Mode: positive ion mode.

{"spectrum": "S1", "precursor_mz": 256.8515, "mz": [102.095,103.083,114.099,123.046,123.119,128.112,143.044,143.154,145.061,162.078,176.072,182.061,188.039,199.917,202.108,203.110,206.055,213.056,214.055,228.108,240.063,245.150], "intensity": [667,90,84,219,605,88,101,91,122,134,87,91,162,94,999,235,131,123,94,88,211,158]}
Formula: undetermined. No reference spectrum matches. Eluted at 3.2 min.

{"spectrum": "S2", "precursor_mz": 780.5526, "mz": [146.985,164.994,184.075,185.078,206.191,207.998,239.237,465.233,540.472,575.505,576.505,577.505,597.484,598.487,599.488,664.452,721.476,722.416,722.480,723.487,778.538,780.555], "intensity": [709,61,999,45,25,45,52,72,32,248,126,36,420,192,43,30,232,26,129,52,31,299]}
Tentative composition C42H80NNaO8P+. Class: Glycerophospholipids. Eluted at 7.8 min.
Fragment ions: 146.985 C4H4O4P+; 164.994 C2H7NaO5P+; 207.998 C3H8NNaO6P+; 239.237 C16H31O+; 576.505 C36H66NO4+; 721.476 C39H71NaO8P+ (loss of C3H9N); 722.480 C38H70NNaO8P+ (loss of C4H10); 780.555 C42H80NNaO8P+ precursor

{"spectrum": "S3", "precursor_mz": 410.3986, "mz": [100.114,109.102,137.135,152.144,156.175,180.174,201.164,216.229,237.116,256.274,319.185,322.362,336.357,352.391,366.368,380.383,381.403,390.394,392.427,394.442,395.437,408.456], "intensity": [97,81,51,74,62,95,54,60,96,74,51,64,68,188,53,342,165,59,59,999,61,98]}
Fragments with one fitting formula: 156.175 C10H22N+, 152.144 C10H18N+, 109.102 C8H13+. Formula: undetermined. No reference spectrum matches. Eluted at 9.5 min.

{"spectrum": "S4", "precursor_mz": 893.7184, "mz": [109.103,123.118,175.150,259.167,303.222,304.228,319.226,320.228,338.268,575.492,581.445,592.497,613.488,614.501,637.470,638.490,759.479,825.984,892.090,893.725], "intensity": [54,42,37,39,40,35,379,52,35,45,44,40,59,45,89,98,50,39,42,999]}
Fragments with one fitting formula: 123.118 C9H15+, 109.103 C8H13+. Formula: undetermined. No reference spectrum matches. Eluted at 12.0 min.

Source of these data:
Organism: Trachymyrmex septentrionalis
Acquired on: impact
Study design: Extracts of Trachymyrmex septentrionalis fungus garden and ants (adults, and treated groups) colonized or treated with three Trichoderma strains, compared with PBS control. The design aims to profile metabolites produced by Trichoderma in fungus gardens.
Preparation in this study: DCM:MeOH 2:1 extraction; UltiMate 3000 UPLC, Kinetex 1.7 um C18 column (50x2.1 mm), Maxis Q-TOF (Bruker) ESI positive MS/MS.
This injection: material: ant; treatment: Trichoderma sp. JKS1884; extract: dichloromethane-methanol 2:1
Dataset: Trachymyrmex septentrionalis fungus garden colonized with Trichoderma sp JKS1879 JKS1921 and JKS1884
